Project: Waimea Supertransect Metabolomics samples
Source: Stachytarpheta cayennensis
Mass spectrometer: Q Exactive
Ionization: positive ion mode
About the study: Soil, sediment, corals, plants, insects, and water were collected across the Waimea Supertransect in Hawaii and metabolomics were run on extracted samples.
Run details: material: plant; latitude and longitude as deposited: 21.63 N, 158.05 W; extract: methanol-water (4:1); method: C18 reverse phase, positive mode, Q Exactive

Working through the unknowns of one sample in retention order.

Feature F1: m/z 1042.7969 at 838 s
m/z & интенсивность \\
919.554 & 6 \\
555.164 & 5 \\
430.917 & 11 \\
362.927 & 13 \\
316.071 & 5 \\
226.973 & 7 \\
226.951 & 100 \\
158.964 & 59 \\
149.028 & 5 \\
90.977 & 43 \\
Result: Likely salt cluster ion: C15H11O26F6Na14+. Confidence 0.90.

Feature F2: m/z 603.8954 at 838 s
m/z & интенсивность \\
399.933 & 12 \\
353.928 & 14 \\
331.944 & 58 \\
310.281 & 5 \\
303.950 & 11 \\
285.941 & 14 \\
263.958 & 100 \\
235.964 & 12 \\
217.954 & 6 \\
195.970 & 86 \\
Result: Likely inorganic or metal-containing ion. Confidence 0.80.

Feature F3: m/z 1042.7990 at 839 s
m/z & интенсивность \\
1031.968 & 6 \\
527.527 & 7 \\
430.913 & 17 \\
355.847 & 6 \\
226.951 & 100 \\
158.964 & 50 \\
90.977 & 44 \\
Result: Likely salt cluster ion: C15H11O26F6Na14+. Confidence 0.90.

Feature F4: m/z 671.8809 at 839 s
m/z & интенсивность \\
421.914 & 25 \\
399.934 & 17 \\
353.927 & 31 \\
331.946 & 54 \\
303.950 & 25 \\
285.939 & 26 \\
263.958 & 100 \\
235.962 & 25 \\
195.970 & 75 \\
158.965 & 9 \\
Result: Likely inorganic or metal-containing ion. Confidence 0.80.

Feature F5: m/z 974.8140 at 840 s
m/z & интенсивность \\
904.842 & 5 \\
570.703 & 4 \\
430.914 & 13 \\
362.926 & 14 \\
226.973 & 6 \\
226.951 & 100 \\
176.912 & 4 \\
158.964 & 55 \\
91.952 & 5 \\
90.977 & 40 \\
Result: Likely salt cluster ion: C14H10O24F6Na13+. Confidence 0.88.

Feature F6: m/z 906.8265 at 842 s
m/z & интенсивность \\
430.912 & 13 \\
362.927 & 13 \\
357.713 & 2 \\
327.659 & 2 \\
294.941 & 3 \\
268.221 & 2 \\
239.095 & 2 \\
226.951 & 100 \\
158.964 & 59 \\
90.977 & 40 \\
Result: Likely salt cluster ion: C13H13O26Na14+. This scan alone may not settle the call. Confidence 0.88.

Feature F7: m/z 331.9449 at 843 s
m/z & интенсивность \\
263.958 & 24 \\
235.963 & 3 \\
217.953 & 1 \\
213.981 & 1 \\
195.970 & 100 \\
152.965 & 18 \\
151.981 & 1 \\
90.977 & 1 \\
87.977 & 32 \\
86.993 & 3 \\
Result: Likely inorganic or metal-containing ion. Confidence 0.80.

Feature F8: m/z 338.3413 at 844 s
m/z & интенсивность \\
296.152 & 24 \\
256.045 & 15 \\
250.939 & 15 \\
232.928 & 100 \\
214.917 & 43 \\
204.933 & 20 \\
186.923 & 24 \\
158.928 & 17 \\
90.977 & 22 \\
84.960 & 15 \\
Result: The ion is C22H44NO+. This scan alone may not settle the call. Some main peaks are unassigned, so the spectrum may be mixed.

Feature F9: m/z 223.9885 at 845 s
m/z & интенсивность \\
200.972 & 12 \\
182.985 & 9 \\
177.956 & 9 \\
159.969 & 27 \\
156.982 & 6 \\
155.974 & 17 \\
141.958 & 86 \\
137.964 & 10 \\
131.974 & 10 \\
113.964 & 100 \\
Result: Likely inorganic or metal-containing ion. Confidence 0.80.

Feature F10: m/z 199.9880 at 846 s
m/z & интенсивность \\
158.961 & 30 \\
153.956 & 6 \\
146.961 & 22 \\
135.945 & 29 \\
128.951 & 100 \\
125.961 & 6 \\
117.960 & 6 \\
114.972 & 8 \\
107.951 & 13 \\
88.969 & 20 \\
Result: Likely inorganic or metal-containing ion. Confidence 0.80.

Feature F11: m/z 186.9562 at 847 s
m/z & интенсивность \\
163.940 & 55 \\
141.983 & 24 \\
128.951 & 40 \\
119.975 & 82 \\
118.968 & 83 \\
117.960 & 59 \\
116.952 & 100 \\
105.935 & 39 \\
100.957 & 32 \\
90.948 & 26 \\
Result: Likely inorganic or metal-containing ion. Confidence 0.80.

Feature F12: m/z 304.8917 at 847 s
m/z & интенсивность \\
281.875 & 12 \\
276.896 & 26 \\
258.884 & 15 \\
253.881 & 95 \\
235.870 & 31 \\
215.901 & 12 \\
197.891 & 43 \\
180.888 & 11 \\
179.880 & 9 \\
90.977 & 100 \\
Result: Likely inorganic or metal-containing ion. Confidence 0.80.

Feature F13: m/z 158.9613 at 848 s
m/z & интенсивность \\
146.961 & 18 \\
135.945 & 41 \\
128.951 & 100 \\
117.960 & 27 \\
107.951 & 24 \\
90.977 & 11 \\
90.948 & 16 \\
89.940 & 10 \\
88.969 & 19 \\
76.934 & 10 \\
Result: Likely inorganic or metal-containing ion. Confidence 0.80.

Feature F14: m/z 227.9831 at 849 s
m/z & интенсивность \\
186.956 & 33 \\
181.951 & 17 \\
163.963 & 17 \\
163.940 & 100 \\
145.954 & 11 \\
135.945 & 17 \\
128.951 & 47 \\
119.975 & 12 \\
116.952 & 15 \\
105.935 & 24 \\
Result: Likely inorganic or metal-containing ion. Confidence 0.80.

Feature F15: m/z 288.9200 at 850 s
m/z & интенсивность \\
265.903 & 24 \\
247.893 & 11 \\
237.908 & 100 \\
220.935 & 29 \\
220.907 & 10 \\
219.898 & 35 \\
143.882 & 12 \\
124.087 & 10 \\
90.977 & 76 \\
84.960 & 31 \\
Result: Likely inorganic or metal-containing ion. Confidence 0.80.
